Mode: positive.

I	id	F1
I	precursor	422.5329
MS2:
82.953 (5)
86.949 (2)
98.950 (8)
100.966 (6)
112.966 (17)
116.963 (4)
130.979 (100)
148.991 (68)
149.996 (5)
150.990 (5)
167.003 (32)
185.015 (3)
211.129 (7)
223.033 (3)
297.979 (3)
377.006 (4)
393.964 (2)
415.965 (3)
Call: Reads as inorganic or metal-containing ion. Estimated probability 0.80. RT = 0.0 min

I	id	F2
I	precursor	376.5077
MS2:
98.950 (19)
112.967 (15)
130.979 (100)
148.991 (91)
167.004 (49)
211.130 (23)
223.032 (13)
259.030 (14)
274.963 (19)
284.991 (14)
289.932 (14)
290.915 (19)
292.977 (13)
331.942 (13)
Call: Reads as inorganic or metal-containing ion. This scan alone may not settle the call. Estimated probability 0.78. RT = 0.1 min

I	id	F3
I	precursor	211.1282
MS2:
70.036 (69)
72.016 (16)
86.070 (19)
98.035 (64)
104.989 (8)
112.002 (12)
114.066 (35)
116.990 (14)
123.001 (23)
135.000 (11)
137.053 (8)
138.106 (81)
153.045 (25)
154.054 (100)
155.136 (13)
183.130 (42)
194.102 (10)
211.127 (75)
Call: Precursor loses NH3 to 194.102. Fragments with one fitting formula: 114.066 C4H8N3O+, 98.035 C3H4N3O+. No formula scored well. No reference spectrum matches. RT = 0.1 min

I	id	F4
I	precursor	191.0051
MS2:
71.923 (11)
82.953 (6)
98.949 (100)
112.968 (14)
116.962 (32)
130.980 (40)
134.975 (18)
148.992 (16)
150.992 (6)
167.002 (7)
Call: Reads as inorganic or metal-containing ion. Estimated probability 0.80. RT = 0.2 min

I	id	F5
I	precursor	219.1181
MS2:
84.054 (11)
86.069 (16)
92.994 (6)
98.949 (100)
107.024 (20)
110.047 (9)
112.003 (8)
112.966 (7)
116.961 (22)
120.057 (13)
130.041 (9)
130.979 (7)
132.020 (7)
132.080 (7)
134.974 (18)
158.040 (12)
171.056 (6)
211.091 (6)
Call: No formula scored well. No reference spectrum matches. RT = 0.5 min

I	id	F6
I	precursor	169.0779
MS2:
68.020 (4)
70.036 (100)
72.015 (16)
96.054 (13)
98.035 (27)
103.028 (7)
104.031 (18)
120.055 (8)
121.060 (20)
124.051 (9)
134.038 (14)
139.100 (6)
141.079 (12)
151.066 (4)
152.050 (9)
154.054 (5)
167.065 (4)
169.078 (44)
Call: No formula scored well. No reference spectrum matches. RT = 0.5 min

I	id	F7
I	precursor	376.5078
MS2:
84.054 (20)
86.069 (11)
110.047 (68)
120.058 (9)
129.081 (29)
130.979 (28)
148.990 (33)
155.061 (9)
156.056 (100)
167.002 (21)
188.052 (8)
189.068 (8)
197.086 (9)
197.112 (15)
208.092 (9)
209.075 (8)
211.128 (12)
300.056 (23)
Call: Reads as inorganic or metal-containing ion. This scan alone may not settle the call. Estimated probability 0.78. RT = 0.7 min

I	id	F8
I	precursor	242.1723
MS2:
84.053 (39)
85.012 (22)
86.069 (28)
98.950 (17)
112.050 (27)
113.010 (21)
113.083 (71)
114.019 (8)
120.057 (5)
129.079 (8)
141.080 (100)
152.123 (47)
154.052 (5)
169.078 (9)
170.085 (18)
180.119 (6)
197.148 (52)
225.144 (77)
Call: Precursor loses NH3 to 225.144. No formula scored well. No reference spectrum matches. RT = 0.7 min

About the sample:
Sample origin: Roseomonas sp.
Acquired on: impact HD
Extract: SPE HLB, 100% MeOH elution
Medium: TSB
Material: culture extract of skin isolate
Setting: human skin isolate
Study: Human Skin Microbiome Isolates
Repository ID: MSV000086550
